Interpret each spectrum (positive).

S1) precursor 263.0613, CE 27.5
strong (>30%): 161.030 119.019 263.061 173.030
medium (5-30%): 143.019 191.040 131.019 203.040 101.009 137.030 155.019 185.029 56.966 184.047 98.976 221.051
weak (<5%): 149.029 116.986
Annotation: Precursor loses C2H4O2 to 203.040, C5H8O4 to 131.019, C6H10O5 to 101.009. Formula: undetermined. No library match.

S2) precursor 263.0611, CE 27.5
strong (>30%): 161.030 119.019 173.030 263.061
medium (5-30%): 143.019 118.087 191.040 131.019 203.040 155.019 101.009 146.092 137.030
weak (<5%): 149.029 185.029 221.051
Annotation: Precursor loses C2H4O2 to 203.040, C5H8O4 to 131.019. Formula: undetermined. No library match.

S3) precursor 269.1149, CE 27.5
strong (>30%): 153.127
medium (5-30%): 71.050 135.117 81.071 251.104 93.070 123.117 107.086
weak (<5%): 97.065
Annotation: Precursor loses H2O to 251.104. Candidate ion formulas, none certain: C10H22O6P+ 0.75; C15H18NaO3+ 0.17. Top candidate: [M+H]+ of C10H21O6P. If C10H22O6P+: fragments: 251.104 C10H20O5P+, 135.117 C10H15+, 123.117 C9H15+, 107.086 C8H11+, 97.065 C6H9O+, 93.070 C7H9+, 81.071 C6H9+, 71.050 C4H7O+. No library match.

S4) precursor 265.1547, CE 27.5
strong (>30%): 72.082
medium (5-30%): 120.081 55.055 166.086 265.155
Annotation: Likely Valylphenylalanine, CC(C)C(N)C(=O)NC(Cc1ccccc1)C(=O)O or a close isomer (C14H20N2O3, [M+H]+). (p = 0.77).
Possible structures for C14H20N2O3 [M+H]+ (probability): 0.77 Valylphenylalanine, CC(C)C(N)C(=O)NC(Cc1ccccc1)C(=O)O; 0.23 other
Fragment ions: 265.155 C14H21N2O3+ (precursor); 166.086 C9H12NO2+ (C5H9NO lost); 120.081 C8H10N+ (C6H11NO3 lost); 72.082 C4H10N+ (C10H11NO3 lost); 55.055 C4H7+

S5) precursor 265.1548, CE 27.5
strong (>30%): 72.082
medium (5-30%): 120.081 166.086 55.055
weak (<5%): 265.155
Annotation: Likely Valylphenylalanine, CC(C)C(N)C(=O)NC(Cc1ccccc1)C(=O)O or a close isomer (C14H20N2O3, [M+H]+). (p = 0.77).
Possible structures for C14H20N2O3 [M+H]+ (probability): 0.77 Valylphenylalanine, CC(C)C(N)C(=O)NC(Cc1ccccc1)C(=O)O; 0.23 other
Fragment ions: 265.155 C14H21N2O3+ (precursor); 166.086 C9H12NO2+ (C5H9NO lost); 120.081 C8H10N+ (C6H11NO3 lost); 72.082 C4H10N+ (C10H11NO3 lost); 55.055 C4H7+

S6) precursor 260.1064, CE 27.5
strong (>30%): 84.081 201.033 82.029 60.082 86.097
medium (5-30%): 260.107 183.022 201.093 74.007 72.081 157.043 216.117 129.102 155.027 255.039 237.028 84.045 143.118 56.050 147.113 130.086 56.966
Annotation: Tentative composition C10H18N3O3S+. (p = 0.63).
Fragment ions: 260.107 C10H18N3O3S+ (precursor); 216.117 C9H18N3OS+ (CO2 lost); 201.033 C7H9N2O3S+ (C3H9N lost); 183.022 C7H7N2O2S+ (C3H11NO lost); 157.043 C6H9N2OS+ (C4H9NO2 lost); 155.027 C6H7N2OS+ (C4H11NO2 lost); 147.113 C6H15N2O2+ (C4H3NOS lost); 143.118 C7H15N2O+ (C3H3NO2S lost); 130.086 C6H12NO2+ (C4H6N2OS lost); 129.102 C6H13N2O+ (C4H5NO2S lost); 86.097 C5H12N+ (C5H6N2O3S lost); 84.081 C5H10N+ (C5H8N2O3S lost); 84.045 C4H6NO+ (C6H12N2O2S lost); 82.029 C4H4NO+ (C6H14N2O2S lost); 74.007 C2H4NS+ (C8H14N2O3 lost); 72.081 C4H10N+ (C6H8N2O3S lost); 60.082 C3H10N+; 56.050 C3H6N+

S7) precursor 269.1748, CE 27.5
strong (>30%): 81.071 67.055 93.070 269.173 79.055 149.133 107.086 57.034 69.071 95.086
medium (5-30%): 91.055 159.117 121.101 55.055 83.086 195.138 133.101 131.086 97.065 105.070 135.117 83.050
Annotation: Small ions: 149.133 C11H17+, 135.117 C10H15+, 133.101 C10H13+, 121.101 C9H13+, 107.086 C8H11+, 105.070 C8H9+, 97.065 C6H9O+, 95.086 C7H11+, 93.070 C7H9+, 91.055 C7H7+, 83.086 C6H11+, 83.050 C5H7O+, 81.071 C6H9+, 79.055 C6H7+. Often a marker: 91.055 (benzyl or tropylium); isomers are possible. Formula: undetermined. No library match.

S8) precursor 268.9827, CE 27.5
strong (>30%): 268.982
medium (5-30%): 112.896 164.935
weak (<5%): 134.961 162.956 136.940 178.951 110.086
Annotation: Reads as inorganic or metal-containing ion. (p = 0.80).

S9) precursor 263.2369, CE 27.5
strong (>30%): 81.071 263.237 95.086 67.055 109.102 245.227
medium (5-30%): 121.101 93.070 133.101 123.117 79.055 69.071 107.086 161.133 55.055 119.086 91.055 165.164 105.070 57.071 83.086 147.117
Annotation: The ion is C18H31O+. (p = 1.00).
Fragment ions: 263.237 C18H31O+ (precursor); 245.227 C18H29+ (H2O lost); 165.164 C12H21+ (C6H10O lost); 161.133 C12H17+ (C6H14O lost); 147.117 C11H15+ (C7H16O lost); 133.101 C10H13+ (C8H18O lost); 123.117 C9H15+ (C9H16O lost); 121.101 C9H13+ (C9H18O lost); 119.086 C9H11+ (C9H20O lost); 109.102 C8H13+ (C10H18O lost); 107.086 C8H11+ (C10H20O lost); 105.070 C8H9+ (C10H22O lost); 95.086 C7H11+ (C11H20O lost); 93.070 C7H9+ (C11H22O lost); 91.055 C7H7+ (C11H24O lost); 83.086 C6H11+ (C12H20O lost); 81.071 C6H9+ (C12H22O lost); 79.055 C6H7+ (C12H24O lost); 69.071 C5H9+ (C13H22O lost); 67.055 C5H7+ (C13H24O lost); 57.071 C4H9+; 55.055 C4H7+

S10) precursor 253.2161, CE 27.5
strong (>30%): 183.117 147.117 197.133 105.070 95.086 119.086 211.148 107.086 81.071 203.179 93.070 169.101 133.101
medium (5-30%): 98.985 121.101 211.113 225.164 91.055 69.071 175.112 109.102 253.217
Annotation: Tentative composition C16H29O2+. This spectrum alone may not be enough to confirm it.

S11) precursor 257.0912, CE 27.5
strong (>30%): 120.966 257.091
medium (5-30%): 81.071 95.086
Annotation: Tentative composition C10H19NaO4P+. Much of the strong signal is not assigned to this ion.

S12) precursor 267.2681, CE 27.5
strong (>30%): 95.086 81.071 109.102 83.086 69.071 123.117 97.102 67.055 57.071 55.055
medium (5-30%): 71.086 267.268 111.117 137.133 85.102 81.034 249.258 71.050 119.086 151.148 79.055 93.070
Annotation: Tentatively the lipid FOH 18:2 (C18H34O, [M+H]+). (p = 0.53).
Fragment ions: 267.268 C18H35O+ (precursor); 249.258 C18H33+ (H2O lost); 151.148 C11H19+ (C7H16O lost); 137.133 C10H17+ (C8H18O lost); 123.117 C9H15+ (C9H20O lost); 111.117 C8H15+ (C10H20O lost); 109.102 C8H13+ (C10H22O lost); 97.102 C7H13+ (C11H22O lost); 95.086 C7H11+ (C11H24O lost); 93.070 C7H9+ (C11H26O lost); 85.102 C6H13+ (C12H22O lost); 83.086 C6H11+ (C12H24O lost); 81.071 C6H9+ (C12H26O lost); 79.055 C6H7+ (C12H28O lost); 71.086 C5H11+ (C13H24O lost); 71.050 C4H7O+ (C14H28 lost); 69.071 C5H9+ (C13H26O lost); 67.055 C5H7+; 57.071 C4H9+; 55.055 C4H7+

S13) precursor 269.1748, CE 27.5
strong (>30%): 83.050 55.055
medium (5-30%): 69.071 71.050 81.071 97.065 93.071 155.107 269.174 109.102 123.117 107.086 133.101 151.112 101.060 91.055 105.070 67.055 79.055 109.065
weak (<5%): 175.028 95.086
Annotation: C15H25O4+; most likely C15H24O4 as [M+H]+. No structure assigned. (p = 0.72).
Fragment ions: 269.174 C15H25O4+ (precursor); 155.107 C9H15O2+ (C6H10O2 lost); 151.112 C10H15O+ (C5H10O3 lost); 133.101 C10H13+ (C5H12O4 lost); 123.117 C9H15+ (C6H10O4 lost); 109.102 C8H13+ (C7H12O4 lost); 109.065 C7H9O+ (C8H16O3 lost); 107.086 C8H11+ (C7H14O4 lost); 105.070 C8H9+ (C7H16O4 lost); 101.060 C5H9O2+ (C10H16O2 lost); 97.065 C6H9O+ (C9H16O3 lost); 95.086 C7H11+ (C8H14O4 lost); 93.071 C7H9+ (C8H16O4 lost); 91.055 C7H7+ (C8H18O4 lost); 83.050 C5H7O+ (C10H18O3 lost); 81.071 C6H9+ (C9H16O4 lost); 79.055 C6H7+ (C9H18O4 lost); 71.050 C4H7O+ (C11H18O3 lost); 69.071 C5H9+; 67.055 C5H7+; 55.055 C4H7+

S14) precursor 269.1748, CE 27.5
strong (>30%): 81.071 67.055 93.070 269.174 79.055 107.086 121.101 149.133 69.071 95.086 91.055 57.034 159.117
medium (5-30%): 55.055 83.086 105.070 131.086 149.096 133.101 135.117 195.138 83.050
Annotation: Small ions: 149.133 C11H17+, 135.117 C10H15+, 133.101 C10H13+, 121.101 C9H13+, 107.086 C8H11+, 105.070 C8H9+, 95.086 C7H11+, 93.070 C7H9+, 91.055 C7H7+, 83.086 C6H11+, 81.071 C6H9+, 79.055 C6H7+. Often a marker: 91.055 (benzyl or tropylium); isomers are possible. Formula: undetermined. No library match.

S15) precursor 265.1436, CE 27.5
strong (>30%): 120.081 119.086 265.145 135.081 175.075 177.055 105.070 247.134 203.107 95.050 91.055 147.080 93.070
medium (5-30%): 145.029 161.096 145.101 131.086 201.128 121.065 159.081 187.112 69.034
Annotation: Precursor loses H2O to 247.134, CH2O2 + H2O to 201.128, C6H10O4 to 119.086. Small ions: 145.101 C11H13+, 135.081 C9H11O+, 131.086 C10H11+, 121.065 C8H9O+, 120.081 C8H10N+, 119.086 C9H11+, 105.070 C8H9+, 95.050 C6H7O+, 93.070 C7H9+, 91.055 C7H7+. Often a marker: 120.081 (phenylalanine immonium), 91.055 (benzyl or tropylium); isomers are possible. Formula: undetermined. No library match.

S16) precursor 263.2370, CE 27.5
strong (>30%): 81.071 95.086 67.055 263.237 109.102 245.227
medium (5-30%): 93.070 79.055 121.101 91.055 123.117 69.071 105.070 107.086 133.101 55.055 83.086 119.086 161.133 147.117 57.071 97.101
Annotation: The ion is C18H31O+. (p = 1.00).
Fragment ions: 263.237 C18H31O+ (precursor); 245.227 C18H29+ (H2O lost); 161.133 C12H17+ (C6H14O lost); 147.117 C11H15+ (C7H16O lost); 133.101 C10H13+ (C8H18O lost); 123.117 C9H15+ (C9H16O lost); 121.101 C9H13+ (C9H18O lost); 119.086 C9H11+ (C9H20O lost); 109.102 C8H13+ (C10H18O lost); 107.086 C8H11+ (C10H20O lost); 105.070 C8H9+ (C10H22O lost); 97.101 C7H13+ (C11H18O lost); 95.086 C7H11+ (C11H20O lost); 93.070 C7H9+ (C11H22O lost); 91.055 C7H7+ (C11H24O lost); 83.086 C6H11+ (C12H20O lost); 81.071 C6H9+ (C12H22O lost); 79.055 C6H7+ (C12H24O lost); 69.071 C5H9+ (C13H22O lost); 67.055 C5H7+ (C13H24O lost); 57.071 C4H9+; 55.055 C4H7+

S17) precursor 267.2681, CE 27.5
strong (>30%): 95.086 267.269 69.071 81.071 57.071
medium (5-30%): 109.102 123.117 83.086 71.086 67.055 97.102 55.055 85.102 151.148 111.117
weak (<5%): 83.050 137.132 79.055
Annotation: Tentatively the lipid FOH 18:2 (C18H34O, [M+H]+). (p = 0.52).
Fragment ions: 267.269 C18H35O+ (precursor); 151.148 C11H19+ (C7H16O lost); 137.132 C10H17+ (C8H18O lost); 123.117 C9H15+ (C9H20O lost); 111.117 C8H15+ (C10H20O lost); 109.102 C8H13+ (C10H22O lost); 97.102 C7H13+ (C11H22O lost); 95.086 C7H11+ (C11H24O lost); 85.102 C6H13+ (C12H22O lost); 83.086 C6H11+ (C12H24O lost); 83.050 C5H7O+ (C13H28 lost); 81.071 C6H9+ (C12H26O lost); 79.055 C6H7+ (C12H28O lost); 71.086 C5H11+ (C13H24O lost); 69.071 C5H9+ (C13H26O lost); 67.055 C5H7+; 57.071 C4H9+; 55.055 C4H7+

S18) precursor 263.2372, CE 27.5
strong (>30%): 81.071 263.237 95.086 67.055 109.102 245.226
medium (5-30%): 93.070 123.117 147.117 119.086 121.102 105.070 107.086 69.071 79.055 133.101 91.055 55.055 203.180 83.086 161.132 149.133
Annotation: The ion is C18H31O+. (p = 1.00).
Fragment ions: 263.237 C18H31O+ (precursor); 245.226 C18H29+ (H2O lost); 203.180 C15H23+ (C3H8O lost); 161.132 C12H17+ (C6H14O lost); 149.133 C11H17+ (C7H14O lost); 147.117 C11H15+ (C7H16O lost); 133.101 C10H13+ (C8H18O lost); 123.117 C9H15+ (C9H16O lost); 121.102 C9H13+ (C9H18O lost); 119.086 C9H11+ (C9H20O lost); 109.102 C8H13+ (C10H18O lost); 107.086 C8H11+ (C10H20O lost); 105.070 C8H9+ (C10H22O lost); 95.086 C7H11+ (C11H20O lost); 93.070 C7H9+ (C11H22O lost); 91.055 C7H7+ (C11H24O lost); 83.086 C6H11+ (C12H20O lost); 81.071 C6H9+ (C12H22O lost); 79.055 C6H7+ (C12H24O lost); 69.071 C5H9+ (C13H22O lost); 67.055 C5H7+ (C13H24O lost); 55.055 C4H7+

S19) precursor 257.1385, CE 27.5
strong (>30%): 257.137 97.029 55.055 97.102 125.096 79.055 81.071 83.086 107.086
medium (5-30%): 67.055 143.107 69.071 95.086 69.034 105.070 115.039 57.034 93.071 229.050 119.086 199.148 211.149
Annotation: Precursor loses C5H8O4 to 125.096, C6H10O5 to 95.086. Small ions: 143.107 C8H15O2+, 125.096 C8H13O+, 119.086 C9H11+, 115.039 C5H7O3+, 107.086 C8H11+, 105.070 C8H9+, 97.102 C7H13+, 97.029 C5H5O2+, 95.086 C7H11+, 93.071 C7H9+, 83.086 C6H11+, 81.071 C6H9+, 79.055 C6H7+. Formula: undetermined. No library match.

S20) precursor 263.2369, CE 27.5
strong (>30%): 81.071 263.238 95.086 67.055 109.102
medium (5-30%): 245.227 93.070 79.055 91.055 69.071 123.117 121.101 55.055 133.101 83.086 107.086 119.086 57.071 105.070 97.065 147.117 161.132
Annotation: The ion is C18H31O+. (p = 1.00).
Fragment ions: 263.238 C18H31O+ (precursor); 245.227 C18H29+ (H2O lost); 161.132 C12H17+ (C6H14O lost); 147.117 C11H15+ (C7H16O lost); 133.101 C10H13+ (C8H18O lost); 123.117 C9H15+ (C9H16O lost); 121.101 C9H13+ (C9H18O lost); 119.086 C9H11+ (C9H20O lost); 109.102 C8H13+ (C10H18O lost); 107.086 C8H11+ (C10H20O lost); 105.070 C8H9+ (C10H22O lost); 97.065 C6H9O+ (C12H22 lost); 95.086 C7H11+ (C11H20O lost); 93.070 C7H9+ (C11H22O lost); 91.055 C7H7+ (C11H24O lost); 83.086 C6H11+ (C12H20O lost); 81.071 C6H9+ (C12H22O lost); 79.055 C6H7+ (C12H24O lost); 69.071 C5H9+ (C13H22O lost); 67.055 C5H7+ (C13H24O lost); 57.071 C4H9+; 55.055 C4H7+

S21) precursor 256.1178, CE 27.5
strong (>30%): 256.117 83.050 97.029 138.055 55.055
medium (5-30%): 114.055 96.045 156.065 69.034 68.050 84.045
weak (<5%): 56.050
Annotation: Tentative composition C12H18NO5+. (p = 0.81).
Fragment ions: 256.117 C12H18NO5+ (precursor); 156.065 C7H10NO3+ (C5H8O2 lost); 138.055 C7H8NO2+ (C5H10O3 lost); 114.055 C5H8NO2+ (C7H10O3 lost); 97.029 C5H5O2+ (C7H13NO3 lost); 96.045 C5H6NO+ (C7H12O4 lost); 84.045 C4H6NO+ (C8H12O4 lost); 83.050 C5H7O+ (C7H11NO4 lost); 69.034 C4H5O+ (C8H13NO4 lost); 68.050 C4H6N+ (C8H12O5 lost); 56.050 C3H6N+; 55.055 C4H7+

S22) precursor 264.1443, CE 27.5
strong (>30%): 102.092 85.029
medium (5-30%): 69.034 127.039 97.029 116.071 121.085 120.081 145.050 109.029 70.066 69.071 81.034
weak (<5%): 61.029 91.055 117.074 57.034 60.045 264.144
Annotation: C11H22NO6+; most likely C11H21NO6 as [M+H]+. No structure assigned. (p = 0.85).
Possible structures for C11H21NO6 [M+H]+ (probability): 0.15 CC(C)CC=NOC1OC(CO)C(O)C(O)C1O (in silico); 0.03 CC(C)CC(=O)NC1OC(CO)C(O)C(O)C1O; 0.82 other
Fragment ions: 264.144 C11H22NO6+ (precursor); 145.050 C6H9O4+ (C5H13NO2 lost); 127.039 C6H7O3+ (C5H15NO3 lost); 120.081 C8H10N+ (C3H12O6 lost); 116.071 C5H10NO2+ (C6H12O4 lost); 109.029 C6H5O2+ (C5H17NO4 lost); 102.092 C5H12NO+ (C6H10O5 lost); 97.029 C5H5O2+ (C6H17NO4 lost); 91.055 C7H7+ (C4H15NO6 lost); 85.029 C4H5O2+ (C7H17NO4 lost); 81.034 C5H5O+ (C6H17NO5 lost); 70.066 C4H8N+ (C7H14O6 lost); 69.071 C5H9+ (C6H13NO6 lost); 69.034 C4H5O+ (C7H17NO5 lost); 61.029 C2H5O2+; 60.045 C2H6NO+; 57.034 C3H5O+

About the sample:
Species named by the depositors: Solidago canadensis
Acquired on: Q Exactive
Data set: Reference metabolome of Solidago canadensis, several tissues, redundant spectra removed
